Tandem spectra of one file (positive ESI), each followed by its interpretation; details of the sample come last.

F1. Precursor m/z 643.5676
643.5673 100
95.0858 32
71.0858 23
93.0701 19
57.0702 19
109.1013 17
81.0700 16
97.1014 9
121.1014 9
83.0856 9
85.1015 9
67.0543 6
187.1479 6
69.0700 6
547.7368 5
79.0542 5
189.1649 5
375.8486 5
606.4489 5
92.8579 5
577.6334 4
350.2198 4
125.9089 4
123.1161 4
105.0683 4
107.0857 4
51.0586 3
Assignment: Small ions: 121.1014 C9H13+, 109.1013 C8H13+, 97.1014 C7H13+, 95.0858 C7H11+, 93.0701 C7H9+, 81.0700 C6H9+, 71.0858 C5H11+, 57.0702 C4H9+. Tentative formulas, best first: C42H75O4+, score 0.69. The first would be C42H74O4 as [M+H]+.

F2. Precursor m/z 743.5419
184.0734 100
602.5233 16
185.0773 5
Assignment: Precursor loses C2H8NO4P to 602.5233. Composition C41H77NO8P+; not identified further. The selected precursor is its M+1 isotope peak.

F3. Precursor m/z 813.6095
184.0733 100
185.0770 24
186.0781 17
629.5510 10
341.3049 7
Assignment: Ion formula probably C45H86N2O8P+. Another ion of the same compound would help confirm this.

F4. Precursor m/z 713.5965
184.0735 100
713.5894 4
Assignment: Ion C41H82N2O5P+, likely [M+H-H2O]+ of C41H83N2O6P; structure open.

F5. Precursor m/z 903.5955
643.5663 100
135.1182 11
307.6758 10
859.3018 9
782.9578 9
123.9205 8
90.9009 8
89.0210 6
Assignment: Ion C48H88O13P+, likely [M+H]+ of C48H87O13P; structure open.

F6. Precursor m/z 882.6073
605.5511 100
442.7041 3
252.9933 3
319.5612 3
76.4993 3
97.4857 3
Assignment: Probably PI 36:1, C45H85O13P, as [M+NH4]+.

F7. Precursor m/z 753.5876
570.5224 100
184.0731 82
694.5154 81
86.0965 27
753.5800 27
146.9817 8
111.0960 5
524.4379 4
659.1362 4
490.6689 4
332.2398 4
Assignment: Precursor loses C3H9N to 694.5154. Probably SM 36:1;O2, C41H83N2O6P, as [M+Na]+.

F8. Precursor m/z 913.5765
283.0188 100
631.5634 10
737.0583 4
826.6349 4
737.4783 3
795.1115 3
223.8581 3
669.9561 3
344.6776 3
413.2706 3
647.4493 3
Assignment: Assigned ions: 631.5634 C39H76NaO4+, 283.0188 C6H13NaO9P+. Probably PI 38:2, C47H87O13P, as [M+Na]+.

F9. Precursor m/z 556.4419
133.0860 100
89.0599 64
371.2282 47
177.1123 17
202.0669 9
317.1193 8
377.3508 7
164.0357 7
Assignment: Main product ions: 371.2282 C16H35O9+, 177.1123 C8H17O4+, 133.0860 C6H13O3+, 89.0599 C4H9O2+. Likely Octaethylene glycol monododecyl ether, CCCCCCCCCCCCOCCOCCOCCOCCOCCOCCOCCOCCO or a close isomer (C28H58O9, [M+NH4]+).
Structure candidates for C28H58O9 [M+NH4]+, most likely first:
Octaethylene glycol monododecyl ether, CCCCCCCCCCCCOCCOCCOCCOCCOCCOCCOCCOCCO, p=74%
other, p=26%

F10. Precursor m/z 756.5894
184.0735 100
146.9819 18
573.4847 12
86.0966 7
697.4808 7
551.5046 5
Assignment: Ion formula probably C43H83NO7P+.

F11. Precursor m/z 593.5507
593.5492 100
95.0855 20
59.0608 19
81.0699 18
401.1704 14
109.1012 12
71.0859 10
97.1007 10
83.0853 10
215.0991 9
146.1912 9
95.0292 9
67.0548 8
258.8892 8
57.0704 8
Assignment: Main product ions: 109.1012 C8H13+, 97.1007 C7H13+, 95.0855 C7H11+, 83.0853 C6H11+, 81.0699 C6H9+, 71.0859 C5H11+. Ion formula probably C38H73O4+.
Structure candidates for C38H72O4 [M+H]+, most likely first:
CCCCCCCCCCCCCCCCCC(O)C(O)CCCCCCCCCCCCCCC1=CC(C)OC1=O, p=6%
CCCCCCCCCCCC(O)C(O)CCCCCCCCCCCCCCCCCCCCC1=CC(C)OC1=O, p=4%
2-octadecanoyloxyethenyl octadecanoate, CCCCCCCCCCCCCCCCCC(=O)OC=COC(=O)CCCCCCCCCCCCCCCCC, p=3%
other, p=87%

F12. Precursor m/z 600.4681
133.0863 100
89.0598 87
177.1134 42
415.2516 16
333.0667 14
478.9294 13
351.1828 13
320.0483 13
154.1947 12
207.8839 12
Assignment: [M+NH4]+ of C30H62O10; a weak lead is Polidocanol, CCCCCCCCCCCCOCCOCCOCCOCCOCCOCCOCCOCCOCCO or something close to it. The call may need more than this one scan.
Structure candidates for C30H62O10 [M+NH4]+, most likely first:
Polidocanol, CCCCCCCCCCCCOCCOCCOCCOCCOCCOCCOCCOCCOCCO, p=51%
other, p=49%

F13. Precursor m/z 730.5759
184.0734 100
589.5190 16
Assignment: Peaks explained: 589.5190 C38H69O4+, 184.0734 C5H15NO4P+. Ion formula probably C41H81NO7P+.

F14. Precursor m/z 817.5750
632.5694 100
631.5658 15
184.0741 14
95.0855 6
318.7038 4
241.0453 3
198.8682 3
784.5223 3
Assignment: Ion formula probably C44H83NO10P+. The selected precursor is its M+1 isotope peak.

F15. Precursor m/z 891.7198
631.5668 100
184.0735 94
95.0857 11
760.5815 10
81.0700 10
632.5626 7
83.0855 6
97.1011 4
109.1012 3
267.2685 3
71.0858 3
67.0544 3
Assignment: Small ions: 95.0857 C7H11+, 83.0855 C6H11+, 81.0700 C6H9+.

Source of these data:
Sample origin: Homo sapiens
Mass spectrometer: Thermo Q Exactive Orbitrap
Study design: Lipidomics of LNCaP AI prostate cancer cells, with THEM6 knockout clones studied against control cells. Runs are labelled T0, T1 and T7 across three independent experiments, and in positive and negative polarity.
Material: LNCaP AI cells
Strain: LNCaP AI
Extract: butanol-methanol (1:1)
Method: positive polarity, reversed-phase C18
Sample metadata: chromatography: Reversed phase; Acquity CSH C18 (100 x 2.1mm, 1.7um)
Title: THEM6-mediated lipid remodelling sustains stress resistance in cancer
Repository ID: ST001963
